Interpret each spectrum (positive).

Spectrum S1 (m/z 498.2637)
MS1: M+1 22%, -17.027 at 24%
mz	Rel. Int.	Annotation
57.033	8	C3H5O+
57.070	11	C4H9+
73.030	8
135.113	9
141.017	20	C6H5O4+
151.036	6	C8H7O3+
151.073	10	C9H11O2+
173.089	8
189.124	7
197.132	7	C15H17+
206.103	7	C8H16NO5+
206.123	10
209.082	6
209.130	10	C16H17+
211.145	9	C16H19+
213.161	8	C16H21+
241.194	7	C18H25+
269.188	17	C19H25O+
270.188	7
271.198	12
287.197	100	C19H27O2+
288.201	11
305.205	20
321.219	6	C23H29O+ loss of C2H11NO8
322.205	9
323.137	8
324.145	13	C16H22NO6+ loss of C9H18O3
482.222	8
Which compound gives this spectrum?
Ion C25H40NO9+, likely [M+NH4]+ of C25H36O9; structure open. A better scan would help confirm this. (p = 0.74). RT = 9.6 min Energy setting: 20.

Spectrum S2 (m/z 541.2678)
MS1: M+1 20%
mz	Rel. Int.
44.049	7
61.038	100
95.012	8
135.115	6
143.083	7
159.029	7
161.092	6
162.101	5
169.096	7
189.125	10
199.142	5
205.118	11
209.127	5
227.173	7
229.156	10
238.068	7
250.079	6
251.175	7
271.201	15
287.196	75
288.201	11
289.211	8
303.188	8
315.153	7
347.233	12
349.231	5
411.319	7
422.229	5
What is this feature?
Tentative composition C27H41O11+. A better scan would help confirm this. Some main peaks are unassigned, so the spectrum may be mixed. RT = 9.6 min Energy setting: 20.

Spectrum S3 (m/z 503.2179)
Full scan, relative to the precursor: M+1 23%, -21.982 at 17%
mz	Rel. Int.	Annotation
81.069	13	C6H9+
107.082	12
117.066	16
128.064	17
131.048	14	C9H7O+
133.098	16
143.019	20	C2H7O7+
163.001	12
175.145	13
180.956	15
181.104	13
199.018	49
200.022	14
261.047	16
269.174	17	C15H25O4+
273.180	12	C16H26NaO2+
275.196	11
293.208	25
311.159	21	C18H24NaO3+ loss of C7H12O6
324.152	10
327.187	60
327.230	19
361.268	12
368.260	10
403.067	22
404.087	17
423.047	13
503.218	100	C25H36NaO9+ precursor
What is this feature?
Tentative composition C25H36NaO9+. A better scan would help confirm this. (p = 0.72). RT = 9.6 min Energy setting: 20.

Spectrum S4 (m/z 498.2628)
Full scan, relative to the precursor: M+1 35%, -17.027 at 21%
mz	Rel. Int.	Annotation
43.017	22	C2H3O+
82.073	9
95.012	8	C5H3O2+
109.100	9	C8H13+
121.100	12	C9H13+
131.086	8	C10H11+
135.112	9
141.015	21
147.079	8	C10H11O+
157.100	8	C12H13+
159.078	9	C11H11O+
172.119	10
185.129	14
189.048	8
210.132	9	C8H20NO5+
211.147	9	C16H19+
243.170	9	C17H23O+
251.174	12
265.140	10	C15H21O4+
269.185	39
283.106	9
286.211	11
287.196	100	C19H27O2+
288.201	9
289.211	9	C19H29O2+
305.199	18
324.152	13
369.205	11	C23H29O4+ loss of C2H11NO5
What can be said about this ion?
Tentative composition C25H40NO9+. A better scan would help confirm this. (p = 0.71). RT = 9.6 min Energy setting: 20.

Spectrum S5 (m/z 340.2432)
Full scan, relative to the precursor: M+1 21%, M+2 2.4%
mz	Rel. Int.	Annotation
41.038	15	C3H5+
46.036	20
55.067	16
57.032	26	C3H5O+
60.080	33	C3H10N+
67.054	16	C5H7+
85.027	38	C4H5O2+
86.029	15
103.038	10	C4H7O3+
120.080	13	C8H10N+
123.079	15	C8H11O+
132.078	13
133.099	10
135.080	13	C9H11O+
135.116	21	C10H15+
148.973	14
165.161	10
179.142	18	C12H19O+ loss of C7H15NO3
196.085	13
204.087	15
210.964	13
233.130	13
251.144	14
259.021	13
270.085	17
281.168	10
299.166	18
340.243	100	C19H34NO4+ precursor
Annotation?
Tentative composition C19H34NO4+. A better scan would help confirm this. (p = 0.78). RT = 9.6 min Energy setting: 20.

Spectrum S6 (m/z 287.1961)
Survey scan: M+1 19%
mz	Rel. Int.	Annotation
43.054	11	C3H7+
53.036	12
55.054	45	C4H7+
105.069	19	C8H9+ loss of C11H18O2
107.083	10	C8H11+ loss of C11H16O2
109.102	14	C8H13+ loss of C11H14O2
121.064	19	C8H9O+ loss of C11H18O
128.060	22
129.066	19
133.099	11	C10H13+ loss of C9H14O2
135.116	13	C10H15+ loss of C9H12O2
145.062	11	C10H9O+ loss of C9H18O
147.117	10	C11H15+ loss of C8H12O2
157.098	13
159.079	12	C11H11O+ loss of C8H16O
169.098	12	C13H13+ loss of C6H14O2
171.115	10	C13H15+ loss of C6H12O2
175.109	14	C12H15O+ loss of C7H12O
177.091	17	C11H13O2+ loss of C8H14
205.119	11	C13H17O2+ loss of C6H10
207.098	10
211.146	20	C16H19+ loss of C3H8O2
227.178	12	C17H23+ loss of C2H4O2
229.155	23
243.172	13	C17H23O+ loss of C2H4O
251.174	11
269.187	60	C19H25O+ loss of H2O
287.197	100	C19H27O2+ precursor
What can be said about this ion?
Ion formula C19H27O2+; adduct and structure open. A better scan would help confirm this. (p = 0.95). RT = 9.6 min Energy setting: 20.

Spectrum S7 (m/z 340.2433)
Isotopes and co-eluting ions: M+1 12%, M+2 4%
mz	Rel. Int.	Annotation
40.961	16
43.018	23	C2H3O+
44.049	17	C2H6N+
55.054	37	C4H7+
57.068	20	C4H9+
58.064	16	C3H8N+
60.079	52	C3H10N+
67.053	20	C5H7+
79.052	19	C6H7+
81.069	15	C6H9+
85.026	44	C4H5O2+
85.041	17
95.083	17
103.037	18	C4H7O3+
106.064	24	C7H8N+
123.056	18
128.059	16
140.027	21
148.076	20	C9H10NO+ loss of C10H24O3
151.072	23
157.046	22
161.132	16	C12H17+ loss of C7H17NO4
165.062	17
209.119	20
257.190	15	C18H25O+ loss of CH9NO3
279.124	18
325.164	17
340.243	100	C19H34NO4+ precursor
Annotation?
Tentative composition C19H34NO4+. A better scan would help confirm this. (p = 0.80). RT = 9.6 min Energy setting: 20.

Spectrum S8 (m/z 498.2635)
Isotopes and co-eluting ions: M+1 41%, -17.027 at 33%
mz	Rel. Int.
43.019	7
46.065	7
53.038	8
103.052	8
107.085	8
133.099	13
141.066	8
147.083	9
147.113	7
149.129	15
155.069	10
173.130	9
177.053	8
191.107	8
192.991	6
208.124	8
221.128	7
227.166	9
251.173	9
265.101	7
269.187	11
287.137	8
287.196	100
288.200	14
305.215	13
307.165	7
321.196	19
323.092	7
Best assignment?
Tentative composition C25H40NO9+. A better scan would help confirm this. RT = 9.6 min Energy setting: 20.

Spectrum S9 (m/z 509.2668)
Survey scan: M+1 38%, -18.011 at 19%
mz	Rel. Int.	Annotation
117.069	12	C9H9+
123.109	11
141.012	20
143.083	17
146.109	15
157.100	12	C12H13+
168.021	11
172.052	14
175.144	12
177.124	12
185.129	13
201.052	12	C12H9O3+
221.154	15	C14H21O2+
241.191	20	C18H25+
249.054	31	C16H9O3+
257.059	13
279.207	15	C21H27+
280.211	15
281.221	18
297.216	55
298.218	19
315.229	94	C21H31O2+ loss of C6H10O7
316.233	21
333.136	12
333.237	100	C21H33O3+ loss of C6H8O6
334.240	20
335.255	16	C21H35O3+ loss of C6H6O6
509.269	12	C27H41O9+ precursor
Best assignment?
Ion formula C27H41O9+; adduct and structure open. A better scan would help confirm this. (p = 0.93). RT = 9.6 min Energy setting: 20.

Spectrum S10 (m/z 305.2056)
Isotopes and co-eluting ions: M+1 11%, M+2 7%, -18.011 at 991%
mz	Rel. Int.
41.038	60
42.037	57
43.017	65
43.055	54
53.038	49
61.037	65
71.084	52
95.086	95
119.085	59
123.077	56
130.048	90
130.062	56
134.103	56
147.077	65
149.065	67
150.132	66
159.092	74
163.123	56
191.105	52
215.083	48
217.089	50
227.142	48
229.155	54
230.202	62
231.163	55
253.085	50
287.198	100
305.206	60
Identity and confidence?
Ion formula C19H29O3+; adduct and structure open. A better scan would help confirm this. Some main peaks are unassigned, so the spectrum may be mixed. RT = 9.6 min Energy setting: 20.

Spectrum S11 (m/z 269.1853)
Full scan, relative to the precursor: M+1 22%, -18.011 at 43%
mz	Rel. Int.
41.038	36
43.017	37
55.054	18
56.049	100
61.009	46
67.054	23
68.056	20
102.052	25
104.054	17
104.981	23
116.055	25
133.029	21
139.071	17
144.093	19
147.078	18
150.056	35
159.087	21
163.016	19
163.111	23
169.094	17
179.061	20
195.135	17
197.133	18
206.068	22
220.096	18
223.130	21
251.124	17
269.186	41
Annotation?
Low-mass fragments fit 56.049 C3H6N+, 55.054 C4H7+, 43.017 C2H3O+, 41.038 C3H5+. RT = 9.6 min Energy setting: 20.

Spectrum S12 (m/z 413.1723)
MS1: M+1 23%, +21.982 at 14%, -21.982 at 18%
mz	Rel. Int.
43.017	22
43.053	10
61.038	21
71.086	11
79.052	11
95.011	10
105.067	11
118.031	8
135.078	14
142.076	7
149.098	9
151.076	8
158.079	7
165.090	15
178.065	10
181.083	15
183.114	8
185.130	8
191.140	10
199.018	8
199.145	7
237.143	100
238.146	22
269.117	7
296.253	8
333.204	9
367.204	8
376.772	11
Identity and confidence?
Formula candidates: C19H29N2O6S+, score 0.09. Losses from the precursor: C6H8O6 to 237.143. Low-mass fragments fit 71.086 C5H11+, 43.053 C3H7+, 43.017 C2H3O+. RT = 9.6 min Energy setting: 20.

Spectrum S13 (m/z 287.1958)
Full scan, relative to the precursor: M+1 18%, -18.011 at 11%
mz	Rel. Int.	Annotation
41.038	23	C3H5+
43.017	11	C2H3O+
53.038	12	C4H5+
55.055	15	C4H7+
79.052	10	C6H7+
81.068	23	C6H9+
93.068	16	C7H9+ loss of C12H18O2
105.067	13
121.061	11
129.067	10
131.083	9
133.063	12	C9H9O+ loss of C10H18O
147.078	9
155.084	9	C12H11+ loss of C7H16O2
159.078	9	C11H11O+ loss of C8H16O
159.114	12	C12H15+ loss of C7H12O2
161.091	8
165.067	10
173.095	15	C12H13O+ loss of C7H14O
199.145	8
205.120	11	C13H17O2+ loss of C6H10
211.144	12
225.152	8
229.156	8	C16H21O+ loss of C3H6O
243.169	10
251.178	16	C19H23+ loss of 2 H2O
269.184	20
287.197	100	C19H27O2+ precursor
What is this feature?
Ion formula C19H27O2+; adduct and structure open. A better scan would help confirm this. (p = 0.96). RT = 9.6 min Energy setting: 20.

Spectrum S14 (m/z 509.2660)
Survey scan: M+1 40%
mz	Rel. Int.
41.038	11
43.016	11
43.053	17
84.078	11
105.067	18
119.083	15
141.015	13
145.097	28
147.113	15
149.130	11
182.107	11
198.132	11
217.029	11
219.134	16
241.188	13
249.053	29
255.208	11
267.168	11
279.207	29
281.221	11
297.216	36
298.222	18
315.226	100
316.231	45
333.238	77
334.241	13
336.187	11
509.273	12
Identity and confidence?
Ion formula C27H41O9+; adduct and structure open. A better scan would help confirm this. Some main peaks are unassigned, so the spectrum may be mixed. RT = 9.6 min Energy setting: 20.

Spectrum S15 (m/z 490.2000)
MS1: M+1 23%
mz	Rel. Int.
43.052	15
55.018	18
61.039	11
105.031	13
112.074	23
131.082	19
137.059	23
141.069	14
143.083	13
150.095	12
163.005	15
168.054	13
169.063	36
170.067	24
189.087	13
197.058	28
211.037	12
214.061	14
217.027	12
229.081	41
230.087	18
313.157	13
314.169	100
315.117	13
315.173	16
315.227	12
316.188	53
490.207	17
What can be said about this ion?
Formula candidates: C20H32N3O11+, score 0.19. Losses from the precursor: C6H8O6 to 314.169. Low-mass fragments fit 55.018 C3H3O+, 43.052 C3H7+. RT = 9.6 min Energy setting: 20.

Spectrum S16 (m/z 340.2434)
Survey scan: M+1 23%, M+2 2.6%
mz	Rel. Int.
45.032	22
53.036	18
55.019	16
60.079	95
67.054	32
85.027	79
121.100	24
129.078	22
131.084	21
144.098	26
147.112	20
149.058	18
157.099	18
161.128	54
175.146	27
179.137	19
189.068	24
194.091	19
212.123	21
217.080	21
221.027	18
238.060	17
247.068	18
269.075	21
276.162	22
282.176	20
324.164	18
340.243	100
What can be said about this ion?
Tentative composition C19H34NO4+. A better scan would help confirm this. RT = 9.6 min Energy setting: 20.

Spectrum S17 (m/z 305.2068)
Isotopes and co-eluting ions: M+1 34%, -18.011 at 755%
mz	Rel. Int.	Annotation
41.037	100	C3H5+
43.018	34	C2H3O+
50.019	38
55.054	59	C4H7+
79.055	34	C6H7+
84.042	41
97.065	35	C6H9O+
105.069	35	C8H9+
107.049	39	C7H7O+ loss of C12H22O2
109.098	40
117.068	41	C9H9+ loss of C10H20O3
119.085	39	C9H11+ loss of C10H18O3
128.061	31
143.082	50
147.079	39	C10H11O+ loss of C9H18O2
149.094	42	C10H13O+ loss of C9H16O2
163.149	37	C12H19+ loss of C7H10O3
171.042	39
182.150	32
197.129	35
205.120	58	C13H17O2+ loss of C6H12O
213.158	68
231.171	31	C16H23O+ loss of C3H6O2
243.170	44
247.088	33
258.156	34
259.036	34
269.184	39
Identity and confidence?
Ion formula C19H29O3+; adduct and structure open. A better scan would help confirm this. (p = 0.94). RT = 9.6 min Energy setting: 20.
Ranked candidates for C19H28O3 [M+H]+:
  11-Ketoandrosterone, CC12CC(=O)C3C(CCC4CC(O)CCC43C)C1CCC2=O (6%)
  7a hydroxy dhea, CC12CCC3C(C(O)C=C4CC(O)CCC43C)C1CCC2=O (5%)
  something else (89%)

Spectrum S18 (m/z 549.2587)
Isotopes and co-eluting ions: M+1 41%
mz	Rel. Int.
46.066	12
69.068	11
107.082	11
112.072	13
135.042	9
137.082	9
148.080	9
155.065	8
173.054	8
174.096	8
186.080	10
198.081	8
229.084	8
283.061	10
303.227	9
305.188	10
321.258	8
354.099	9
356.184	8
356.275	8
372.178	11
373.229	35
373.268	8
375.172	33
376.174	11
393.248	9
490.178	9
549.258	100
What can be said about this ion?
Losses from the precursor: C6H8O6 to 373.229. Low-mass fragments fit 46.066 C2H8N+. RT = 9.6 min Energy setting: 20.

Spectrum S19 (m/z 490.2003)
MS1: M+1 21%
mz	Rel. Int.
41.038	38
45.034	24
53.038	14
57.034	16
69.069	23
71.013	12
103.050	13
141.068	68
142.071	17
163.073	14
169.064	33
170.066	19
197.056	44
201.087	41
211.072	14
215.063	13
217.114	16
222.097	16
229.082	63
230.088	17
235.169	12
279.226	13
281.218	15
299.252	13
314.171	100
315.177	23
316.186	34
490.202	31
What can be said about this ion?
Losses from the precursor: C6H8O6 to 314.171. Low-mass fragments fit 71.013 C3H3O2+, 69.069 C5H9+, 57.034 C3H5O+, 45.034 C2H5O+, 41.038 C3H5+. RT = 9.6 min Energy setting: 20.

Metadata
Sample origin: Homo sapiens
Instrument: Bruker TIMS tof MS
Extract: untreated raw urine
Material: urine
Sample metadata: sample source: Urine; chromatography: Reversed phase; Bruker Intensity Solo 1.8 C18-2 (2.1 × 100 mm 1.8 μm 90 Å)
Study: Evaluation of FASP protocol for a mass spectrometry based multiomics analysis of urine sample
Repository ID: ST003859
